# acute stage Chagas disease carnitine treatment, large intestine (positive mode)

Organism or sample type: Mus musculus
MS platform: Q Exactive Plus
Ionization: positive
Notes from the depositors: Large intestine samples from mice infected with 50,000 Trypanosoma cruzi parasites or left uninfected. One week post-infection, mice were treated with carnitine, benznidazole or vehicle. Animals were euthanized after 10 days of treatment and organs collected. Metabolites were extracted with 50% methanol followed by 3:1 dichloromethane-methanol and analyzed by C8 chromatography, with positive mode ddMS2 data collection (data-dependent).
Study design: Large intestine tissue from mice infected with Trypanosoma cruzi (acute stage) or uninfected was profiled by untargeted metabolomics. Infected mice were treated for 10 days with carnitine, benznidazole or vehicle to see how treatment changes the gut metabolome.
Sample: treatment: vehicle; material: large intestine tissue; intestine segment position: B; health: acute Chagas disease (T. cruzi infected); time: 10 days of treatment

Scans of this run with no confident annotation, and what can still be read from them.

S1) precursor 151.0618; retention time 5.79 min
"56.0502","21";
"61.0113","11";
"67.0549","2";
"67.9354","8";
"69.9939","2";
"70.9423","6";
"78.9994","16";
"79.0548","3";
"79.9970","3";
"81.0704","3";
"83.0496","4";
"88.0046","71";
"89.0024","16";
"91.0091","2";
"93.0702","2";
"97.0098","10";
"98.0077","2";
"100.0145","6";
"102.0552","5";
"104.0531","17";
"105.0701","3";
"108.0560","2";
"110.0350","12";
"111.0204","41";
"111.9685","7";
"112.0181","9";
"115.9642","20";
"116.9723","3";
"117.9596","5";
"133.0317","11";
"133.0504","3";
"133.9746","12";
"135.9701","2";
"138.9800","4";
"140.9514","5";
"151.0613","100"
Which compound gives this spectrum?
Ion formula probably C6H7N4O+. A better scan would help confirm this.

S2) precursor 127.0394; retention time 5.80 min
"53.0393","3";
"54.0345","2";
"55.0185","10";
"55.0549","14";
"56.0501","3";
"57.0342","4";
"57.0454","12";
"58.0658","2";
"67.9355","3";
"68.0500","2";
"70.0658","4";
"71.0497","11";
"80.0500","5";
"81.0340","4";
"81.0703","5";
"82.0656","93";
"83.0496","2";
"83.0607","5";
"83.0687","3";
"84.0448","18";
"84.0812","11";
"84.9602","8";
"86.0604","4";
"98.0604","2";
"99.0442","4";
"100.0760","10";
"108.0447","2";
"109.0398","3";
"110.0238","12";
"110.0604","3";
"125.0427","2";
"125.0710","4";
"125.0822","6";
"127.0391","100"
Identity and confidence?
Small ions: 71.0497 C4H7O+, 57.0454 C2H5N2+, 55.0549 C4H7+, 55.0185 C3H3O+.

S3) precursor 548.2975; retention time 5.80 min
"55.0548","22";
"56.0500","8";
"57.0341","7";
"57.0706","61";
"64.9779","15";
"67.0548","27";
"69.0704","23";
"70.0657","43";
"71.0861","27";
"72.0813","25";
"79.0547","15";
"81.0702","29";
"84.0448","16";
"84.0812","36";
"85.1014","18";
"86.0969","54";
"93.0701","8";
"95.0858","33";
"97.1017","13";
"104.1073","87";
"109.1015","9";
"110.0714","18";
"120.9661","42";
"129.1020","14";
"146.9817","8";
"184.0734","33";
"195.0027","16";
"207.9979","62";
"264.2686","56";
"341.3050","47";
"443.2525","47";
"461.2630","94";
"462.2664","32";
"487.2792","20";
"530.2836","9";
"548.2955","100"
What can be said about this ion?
Ion formula C24H48NNaO9P+; adduct and structure open. A better scan would help confirm this.
Peak assignments: 55.0548 = C4H7+; 56.0500 = C3H6N+; 57.0341 = C3H5O+; 57.0706 = C4H9+; 67.0548 = C5H7+; 69.0704 = C5H9+; 70.0657 = C4H8N+; 71.0861 = C5H11+; 72.0813 = C4H10N+; 79.0547 = C6H7+; 81.0702 = C6H9+; 84.0448 = C4H6NO+; 84.0812 = C5H10N+; 85.1014 = C6H13+; 86.0969 = C5H12N+; 93.0701 = C7H9+; 95.0858 = C7H11+; 97.1017 = C7H13+; 104.1073 = C5H14NO+; 109.1015 = C8H13+; 146.9817 = C2H5NaO4P+; 195.0027 = C3H9NaO6P+; 207.9979 = C3H8NNaO6P+; 264.2686 = C18H34N+; 341.3050 = C21H41O3+; 487.2792 = C23H45NaO7P+ (loss of CH3NO2); 548.2955 = C24H48NNaO9P+ (precursor)
